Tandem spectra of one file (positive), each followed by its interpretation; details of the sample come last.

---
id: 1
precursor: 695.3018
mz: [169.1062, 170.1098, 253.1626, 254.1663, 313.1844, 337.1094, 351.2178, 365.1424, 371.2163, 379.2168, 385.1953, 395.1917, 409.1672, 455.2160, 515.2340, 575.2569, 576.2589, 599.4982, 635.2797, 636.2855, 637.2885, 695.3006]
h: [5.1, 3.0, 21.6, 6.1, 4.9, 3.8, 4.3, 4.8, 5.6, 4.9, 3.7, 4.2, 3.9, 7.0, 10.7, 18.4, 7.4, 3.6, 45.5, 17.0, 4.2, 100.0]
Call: Neutral losses: C2H4O2 to 635.2797, C6H12O6 to 515.2340. Retention time: 5.5 min.

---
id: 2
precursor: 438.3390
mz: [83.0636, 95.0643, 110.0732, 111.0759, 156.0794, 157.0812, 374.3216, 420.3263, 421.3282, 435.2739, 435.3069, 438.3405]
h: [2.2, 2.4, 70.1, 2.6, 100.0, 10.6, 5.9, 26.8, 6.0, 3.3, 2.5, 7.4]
annotation: [null, null, null, null, null, null, "C23H40N3O+ (CH2O2 + H2O lost)", "C24H42N3O3+ (H2O lost)", null, null, null, null]
Call: Best ion formula, uncertain: C24H44N3O4+. A better scan would help confirm this. Retention time: 5.6 min.

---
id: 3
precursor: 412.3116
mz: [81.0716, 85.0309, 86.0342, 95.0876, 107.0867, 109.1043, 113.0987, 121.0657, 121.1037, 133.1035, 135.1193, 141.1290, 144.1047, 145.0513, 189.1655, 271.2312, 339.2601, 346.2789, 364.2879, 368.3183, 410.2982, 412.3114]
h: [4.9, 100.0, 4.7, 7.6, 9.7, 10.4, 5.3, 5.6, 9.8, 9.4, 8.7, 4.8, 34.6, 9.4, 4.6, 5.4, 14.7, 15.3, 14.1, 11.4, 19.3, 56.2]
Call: Composition C23H42NO5+; not identified further. A better scan would help confirm this. Some main peaks are unassigned, so the spectrum may be mixed. Retention time: 5.6 min.

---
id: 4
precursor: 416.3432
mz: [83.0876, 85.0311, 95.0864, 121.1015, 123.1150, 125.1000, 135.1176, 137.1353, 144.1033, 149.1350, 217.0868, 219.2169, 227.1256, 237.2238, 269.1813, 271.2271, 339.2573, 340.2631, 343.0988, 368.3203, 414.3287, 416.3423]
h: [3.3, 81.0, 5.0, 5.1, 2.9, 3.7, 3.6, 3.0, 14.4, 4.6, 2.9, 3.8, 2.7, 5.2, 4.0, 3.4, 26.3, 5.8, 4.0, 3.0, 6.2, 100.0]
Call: Composition C23H46NO5+; not identified further. Retention time: 5.6 min.

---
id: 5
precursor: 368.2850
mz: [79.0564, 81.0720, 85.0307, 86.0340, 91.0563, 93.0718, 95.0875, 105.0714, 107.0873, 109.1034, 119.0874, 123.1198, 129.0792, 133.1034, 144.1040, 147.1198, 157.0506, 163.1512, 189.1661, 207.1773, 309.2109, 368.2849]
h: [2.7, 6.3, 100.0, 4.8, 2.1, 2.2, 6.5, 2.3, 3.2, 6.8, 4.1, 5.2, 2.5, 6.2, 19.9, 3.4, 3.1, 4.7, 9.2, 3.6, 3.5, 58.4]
annotation: [null, "C6H9+", "C4H5O2+", null, null, null, "C7H11+", null, null, "C8H13+", "C9H11+", null, null, "C10H13+", "C7H14NO2+", null, null, null, "C14H21+ (C7H17NO4 lost)", null, null, "C21H38NO4+ precursor"]
Call: Composition C21H38NO4+; not identified further. Class: Fatty Acyls. A better scan would help confirm this. Retention time: 5.6 min.

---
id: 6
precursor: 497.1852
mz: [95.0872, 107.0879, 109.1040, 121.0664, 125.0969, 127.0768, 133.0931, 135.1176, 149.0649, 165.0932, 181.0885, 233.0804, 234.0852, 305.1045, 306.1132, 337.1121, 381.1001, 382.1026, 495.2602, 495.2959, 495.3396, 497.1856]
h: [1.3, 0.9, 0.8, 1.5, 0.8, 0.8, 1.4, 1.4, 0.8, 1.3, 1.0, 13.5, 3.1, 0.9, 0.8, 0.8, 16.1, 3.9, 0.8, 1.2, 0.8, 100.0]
annotation: ["C7H11+", "C8H11+", null, "C8H9O+", "C8H13O+", "C7H11O2+", null, "C10H15+", null, "C10H13O2+", "C10H13O3+", null, null, null, null, "C20H17O5+ (C5H13NaO4 lost)", "C19H18NaO7+ (C6H12O2 lost)", null, null, null, null, "C25H30NaO9+ precursor"]
Call: Likely formula C25H30O9 ([M+Na]+, ion C25H30NaO9+). Class: Benzene and substituted derivatives. A better scan would help confirm this. Retention time: 5.7 min.

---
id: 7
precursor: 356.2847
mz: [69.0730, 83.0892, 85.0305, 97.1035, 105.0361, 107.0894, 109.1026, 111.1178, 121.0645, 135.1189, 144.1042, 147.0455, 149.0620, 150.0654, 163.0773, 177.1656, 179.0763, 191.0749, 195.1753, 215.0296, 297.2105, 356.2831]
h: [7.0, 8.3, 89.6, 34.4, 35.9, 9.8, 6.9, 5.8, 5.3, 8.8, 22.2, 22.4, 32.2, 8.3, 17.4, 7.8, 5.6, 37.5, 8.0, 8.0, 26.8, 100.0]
annotation: [null, null, "C4H5O2+", "C7H13+", null, null, "C8H13+", "C8H15+", "C8H9O+", "C10H15+", "C7H14NO2+", "C9H7O2+", "C9H9O2+", null, "C10H11O2+ (C10H27NO2 lost)", "C13H21+ (C7H17NO4 lost)", null, null, "C13H23O+ (C7H15NO3 lost)", null, "C17H29O4+ (C3H9N lost)", "C20H38NO4+ precursor"]
Call: Composition C20H38NO4+; not identified further. Class: Fatty Acyls. Retention time: 5.7 min.

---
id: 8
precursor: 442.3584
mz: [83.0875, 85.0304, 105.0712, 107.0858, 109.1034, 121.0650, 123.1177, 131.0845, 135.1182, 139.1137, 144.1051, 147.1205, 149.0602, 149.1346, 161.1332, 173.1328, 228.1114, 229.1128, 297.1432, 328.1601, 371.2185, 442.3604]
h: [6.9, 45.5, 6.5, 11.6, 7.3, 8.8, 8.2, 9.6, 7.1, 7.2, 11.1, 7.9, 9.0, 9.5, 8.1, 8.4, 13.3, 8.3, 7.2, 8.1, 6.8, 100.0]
annotation: ["C6H11+", "C4H5O2+", "C8H9+", "C8H11+", "C8H13+", "C8H9O+", "C9H15+", "C10H11+", "C10H15+", "C9H15O+", null, null, "C9H9O2+", "C11H17+", "C12H17+", "C13H17+", null, null, null, null, null, null]
Call: Composition C25H48NO5+; not identified further. A better scan would help confirm this. Retention time: 5.7 min.

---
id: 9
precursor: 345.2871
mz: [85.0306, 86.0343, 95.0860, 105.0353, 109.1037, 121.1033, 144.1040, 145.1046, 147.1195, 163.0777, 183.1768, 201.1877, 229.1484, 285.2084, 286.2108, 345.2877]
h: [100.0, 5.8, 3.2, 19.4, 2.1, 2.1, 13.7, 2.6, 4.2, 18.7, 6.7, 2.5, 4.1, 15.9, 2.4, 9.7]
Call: By mass alone: 85.0306 C4H5O2+. Candidate ion formulas, none certain: C17H37N4O3+, score 0.13. Retention time: 5.7 min.

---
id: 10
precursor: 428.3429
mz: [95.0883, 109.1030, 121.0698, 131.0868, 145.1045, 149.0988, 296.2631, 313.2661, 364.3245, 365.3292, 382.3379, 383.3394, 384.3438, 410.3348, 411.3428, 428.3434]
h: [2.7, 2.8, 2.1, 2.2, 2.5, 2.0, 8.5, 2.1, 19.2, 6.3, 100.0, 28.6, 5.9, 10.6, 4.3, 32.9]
annotation: [null, null, null, null, null, null, "C18H34NO2+ (C6H12O3 lost)", null, "C23H42NO2+ (CH2O2 + H2O lost)", null, "C23H44NO3+ (CH2O2 lost)", null, null, null, null, "C24H46NO5+ precursor"]
Call: Best ion formula, uncertain: C24H46NO5+. Retention time: 5.7 min.
Chance of each structure for C24H45NO5 [M+H]+: CCC(C)C(NC(=O)CCCCCCCCCCCCCCCCC(=O)O)C(=O)O (in silico) 0.10; CC(C)CC(NC(=O)CCCCCCCCCCCCCCCCC(=O)O)C(=O)O (in silico) 0.04; none of these 0.86

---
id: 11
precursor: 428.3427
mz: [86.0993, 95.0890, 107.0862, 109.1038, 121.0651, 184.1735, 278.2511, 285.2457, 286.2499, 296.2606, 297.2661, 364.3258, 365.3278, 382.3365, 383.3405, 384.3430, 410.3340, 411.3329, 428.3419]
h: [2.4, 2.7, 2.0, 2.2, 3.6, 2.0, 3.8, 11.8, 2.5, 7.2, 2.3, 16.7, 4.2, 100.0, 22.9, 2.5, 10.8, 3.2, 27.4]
annotation: [null, null, null, null, null, null, null, "C17H33O3+ (C7H13NO2 lost)", null, "C18H34NO2+ (C6H12O3 lost)", null, "C23H42NO2+ (CH2O2 + H2O lost)", null, "C23H44NO3+ (CH2O2 lost)", null, null, null, null, "C24H46NO5+ precursor"]
Call: Best ion formula, uncertain: C24H46NO5+. Retention time: 5.8 min.
Chance of each structure for C24H45NO5 [M+H]+: CCC(C)C(NC(=O)CCCCCCCCCCCCCCCCC(=O)O)C(=O)O (in silico) 0.10; CC(C)CC(NC(=O)CCCCCCCCCCCCCCCCC(=O)O)C(=O)O (in silico) 0.04; none of these 0.86

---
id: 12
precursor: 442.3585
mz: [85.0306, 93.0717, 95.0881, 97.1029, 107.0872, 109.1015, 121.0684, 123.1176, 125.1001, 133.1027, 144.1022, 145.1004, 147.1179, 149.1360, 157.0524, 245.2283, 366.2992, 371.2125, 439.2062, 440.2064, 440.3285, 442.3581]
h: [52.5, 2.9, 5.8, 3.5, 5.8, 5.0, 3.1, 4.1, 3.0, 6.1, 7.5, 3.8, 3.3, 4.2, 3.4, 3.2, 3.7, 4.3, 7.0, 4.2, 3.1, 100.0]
annotation: ["C4H5O2+", "C7H9+", null, "C7H13+", "C8H11+", "C8H13+", null, "C9H15+", null, "C10H13+", "C7H14NO2+", "C11H13+", "C11H15+", null, null, null, "C22H40NO3+ (C3H8O2 lost)", null, null, null, null, "C25H48NO5+ precursor"]
Call: Best ion formula, uncertain: C25H48NO5+. A better scan would help confirm this. Retention time: 5.8 min.

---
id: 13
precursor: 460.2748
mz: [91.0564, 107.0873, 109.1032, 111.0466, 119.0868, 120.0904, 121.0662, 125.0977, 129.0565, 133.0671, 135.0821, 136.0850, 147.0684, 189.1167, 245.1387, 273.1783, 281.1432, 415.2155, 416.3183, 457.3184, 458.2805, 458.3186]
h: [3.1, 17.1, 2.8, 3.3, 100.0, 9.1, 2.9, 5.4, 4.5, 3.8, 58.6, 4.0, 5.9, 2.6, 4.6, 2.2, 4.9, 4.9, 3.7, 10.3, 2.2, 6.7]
annotation: [null, "C8H11+", null, null, "C9H11+", null, null, "C8H13O+", "C6H9O3+", null, "C9H11O+", null, null, null, "C12H21O5+", null, null, "C24H31O6+ (C2H7N lost)", null, null, null, null]
Call: Best ion formula, uncertain: C26H38NO6+. A better scan would help confirm this. Retention time: 5.8 min.

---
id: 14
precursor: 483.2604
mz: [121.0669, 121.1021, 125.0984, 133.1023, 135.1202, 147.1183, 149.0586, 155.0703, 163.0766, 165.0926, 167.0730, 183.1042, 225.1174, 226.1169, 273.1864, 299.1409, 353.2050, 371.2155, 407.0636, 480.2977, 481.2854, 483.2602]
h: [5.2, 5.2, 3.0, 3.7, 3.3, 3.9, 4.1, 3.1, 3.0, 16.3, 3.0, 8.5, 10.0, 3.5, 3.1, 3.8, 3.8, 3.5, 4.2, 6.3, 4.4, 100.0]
annotation: ["C8H9O+", "C9H13+", "C8H13O+", "C10H13+", null, "C11H15+", null, null, "C10H11O2+", "C10H13O2+", "C9H11O3+", "C10H15O3+", null, null, "C16H26NaO2+", null, null, null, null, null, null, "C23H40NaO9+ precursor"]
Call: Likely formula C23H40O9 ([M+Na]+, ion C23H40NaO9+). A better scan would help confirm this. Retention time: 5.9 min.

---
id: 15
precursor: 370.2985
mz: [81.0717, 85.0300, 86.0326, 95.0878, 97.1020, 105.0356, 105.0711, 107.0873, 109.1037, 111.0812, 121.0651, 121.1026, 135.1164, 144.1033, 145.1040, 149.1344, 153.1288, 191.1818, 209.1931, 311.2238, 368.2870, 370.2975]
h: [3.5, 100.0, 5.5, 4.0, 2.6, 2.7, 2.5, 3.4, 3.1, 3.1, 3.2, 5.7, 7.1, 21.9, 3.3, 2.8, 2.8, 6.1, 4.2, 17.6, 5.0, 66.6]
annotation: [null, "C4H5O2+", null, "C7H11+", null, null, null, null, null, null, null, "C9H13+", "C10H15+", "C7H14NO2+", null, null, null, "C14H23+ (C7H17NO4 lost)", "C14H25O+ (C7H15NO3 lost)", "C18H31O4+ (C3H9N lost)", null, "C21H40NO4+ precursor"]
Call: Composition C21H40NO4+; not identified further. Class: Fatty Acyls. A better scan would help confirm this. Retention time: 6.0 min.

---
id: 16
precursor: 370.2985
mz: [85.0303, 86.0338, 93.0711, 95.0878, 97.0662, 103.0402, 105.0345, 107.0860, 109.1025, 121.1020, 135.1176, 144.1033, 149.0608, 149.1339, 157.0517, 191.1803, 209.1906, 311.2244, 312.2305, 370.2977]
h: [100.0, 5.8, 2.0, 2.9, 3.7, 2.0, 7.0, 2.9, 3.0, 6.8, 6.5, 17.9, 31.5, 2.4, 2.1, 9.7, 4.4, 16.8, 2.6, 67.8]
annotation: ["C4H5O2+", null, null, null, null, null, "C7H5O+", null, null, "C9H13+", "C10H15+", "C7H14NO2+", "C9H9O2+", null, null, "C14H23+ (C7H17NO4 lost)", "C14H25O+ (C7H15NO3 lost)", "C18H31O4+ (C3H9N lost)", null, "C21H40NO4+ precursor"]
Call: Composition C21H40NO4+; not identified further. Class: Fatty Acyls. A better scan would help confirm this. Retention time: 6.0 min.

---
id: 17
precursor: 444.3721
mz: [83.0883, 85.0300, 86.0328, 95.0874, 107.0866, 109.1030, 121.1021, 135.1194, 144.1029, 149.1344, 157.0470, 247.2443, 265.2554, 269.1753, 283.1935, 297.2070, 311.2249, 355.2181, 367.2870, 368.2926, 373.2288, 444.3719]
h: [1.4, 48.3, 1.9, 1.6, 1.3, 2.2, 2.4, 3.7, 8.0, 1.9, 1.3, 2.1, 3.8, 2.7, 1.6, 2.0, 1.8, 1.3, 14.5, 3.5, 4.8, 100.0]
annotation: [null, "C4H5O2+", null, null, null, "C8H13+", "C9H13+", "C10H15+", "C7H14NO2+", "C11H17+", null, null, "C18H33O+ (C7H17NO4 lost)", null, null, null, null, null, "C22H39O4+ (C3H11NO lost)", null, null, "C25H50NO5+ precursor"]
Call: Tentatively the lipid CAR 18:0;O (C25H49NO5, [M+H]+). A better scan would help confirm this. Retention time: 6.1 min.

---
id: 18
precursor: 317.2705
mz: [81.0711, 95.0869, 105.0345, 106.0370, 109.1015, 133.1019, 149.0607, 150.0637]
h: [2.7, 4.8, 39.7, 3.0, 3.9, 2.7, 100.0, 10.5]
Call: Likely formula C18H36O4 ([M+H]+, ion C18H37O4+). Retention time: 6.3 min.

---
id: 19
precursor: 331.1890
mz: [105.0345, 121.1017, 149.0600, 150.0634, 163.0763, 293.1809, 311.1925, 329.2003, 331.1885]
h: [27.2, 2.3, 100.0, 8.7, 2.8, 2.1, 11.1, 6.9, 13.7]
annotation: ["C7H5O+", null, null, null, null, null, null, null, "C18H28NaO4+ precursor"]
Call: Tentatively 2-(2-heptoxyethoxy)ethyl benzoate, CCCCCCCOCCOCCOC(=O)c1ccccc1 (C18H28O4, [M+Na]+). Retention time: 6.5 min.
Chance of each structure for C18H28O4 [M+Na]+: 2-(2-heptoxyethoxy)ethyl benzoate, CCCCCCCOCCOCCOC(=O)c1ccccc1 0.57; none of these 0.43

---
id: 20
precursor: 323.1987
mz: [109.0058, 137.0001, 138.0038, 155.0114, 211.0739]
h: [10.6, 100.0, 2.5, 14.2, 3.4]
annotation: ["C2H6O3P+", "C3H6O4P+ (C12H26O lost)", null, "C3H8O5P+ (C12H24 lost)", null]
Call: Likely formula C15H31O5P ([M+H]+, ion C15H32O5P+). Class: Organic phosphonic acids and derivatives. Retention time: 6.5 min.
Chance of each structure for C15H31O5P [M+H]+: butyl 3-dibutoxyphosphorylpropanoate, CCCCOC(=O)CCP(=O)(OCCCC)OCCCC 0.49; none of these 0.51

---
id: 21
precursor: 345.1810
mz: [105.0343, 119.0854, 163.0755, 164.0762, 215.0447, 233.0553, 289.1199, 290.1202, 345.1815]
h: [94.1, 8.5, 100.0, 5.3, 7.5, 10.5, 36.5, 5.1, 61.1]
annotation: ["C7H5O+", null, null, null, "C7H13NaO4P+ (C8H18O lost)", "C7H15NaO5P+ (C8H16 lost)", "C11H23NaO5P+ (C4H8 lost)", null, "C15H31NaO5P+ precursor"]
Call: Likely formula C15H31O5P ([M+Na]+, ion C15H31NaO5P+). Class: Organic phosphonic acids and derivatives. A better scan would help confirm this. Retention time: 6.5 min.
Chance of each structure for C15H31O5P [M+Na]+: butyl 3-dibutoxyphosphorylpropanoate, CCCCOC(=O)CCP(=O)(OCCCC)OCCCC 0.33; butyl 2-dibutoxyphosphorylpropanoate, CCCCOC(=O)C(C)P(=O)(OCCCC)OCCCC 0.05; none of these 0.62

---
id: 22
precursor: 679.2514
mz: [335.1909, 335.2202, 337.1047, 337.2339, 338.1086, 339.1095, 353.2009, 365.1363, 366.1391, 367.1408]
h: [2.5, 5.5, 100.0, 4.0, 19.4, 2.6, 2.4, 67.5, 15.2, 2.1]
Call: Best ion formula, uncertain: C38H40NaO10+. This ion alone may not settle the call. Retention time: 6.6 min.

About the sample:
Source: Homo sapiens
Mass spectrometer: maXis
Preparation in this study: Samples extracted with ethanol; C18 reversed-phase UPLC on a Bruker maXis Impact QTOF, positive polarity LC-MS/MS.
Material: feces
Method: C18 RP-UPLC maXis Impact positive mode
Clinical group: healthy late preterm infant
Tags: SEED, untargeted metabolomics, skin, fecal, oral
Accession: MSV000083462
